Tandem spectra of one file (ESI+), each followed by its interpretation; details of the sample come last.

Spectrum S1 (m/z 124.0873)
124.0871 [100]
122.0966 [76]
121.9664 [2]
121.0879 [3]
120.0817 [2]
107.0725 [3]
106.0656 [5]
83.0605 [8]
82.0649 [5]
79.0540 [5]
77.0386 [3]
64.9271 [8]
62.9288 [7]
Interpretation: Tentative composition C6H10N3+. Elutes at 26.9 min.

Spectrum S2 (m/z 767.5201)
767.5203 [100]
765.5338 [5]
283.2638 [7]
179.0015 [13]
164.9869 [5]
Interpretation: Tentatively CCCCCCCCC=CCCCCCCCC(=O)OCC(COP(=O)(O)OCCO)OC(=O)CCCCCCCC=CCCCCCCCC or a related isomer (C41H77O9P, [M+Na]+). Elutes at 27.1 min.
Ranked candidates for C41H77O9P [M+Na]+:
  CCCCCCCCC=CCCCCCCCC(=O)OCC(COP(=O)(O)OCCO)OC(=O)CCCCCCCC=CCCCCCCCC (69%)
  none of these (31%)
Peaks:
  m/z 767.5203 C41H77NaO9P+ (precursor)
  m/z 283.2638 C18H35O2+

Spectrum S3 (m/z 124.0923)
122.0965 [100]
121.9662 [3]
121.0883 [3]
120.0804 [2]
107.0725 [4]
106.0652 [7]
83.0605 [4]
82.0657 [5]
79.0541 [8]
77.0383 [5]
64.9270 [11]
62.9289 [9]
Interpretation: Unknown. Elutes at 27.1 min.

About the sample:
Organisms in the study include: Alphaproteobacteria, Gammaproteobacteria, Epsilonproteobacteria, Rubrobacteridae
Instrument: maXis
Method: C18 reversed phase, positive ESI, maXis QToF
Extract: acetone extract of biomass
Material: bacterial cells
Dataset: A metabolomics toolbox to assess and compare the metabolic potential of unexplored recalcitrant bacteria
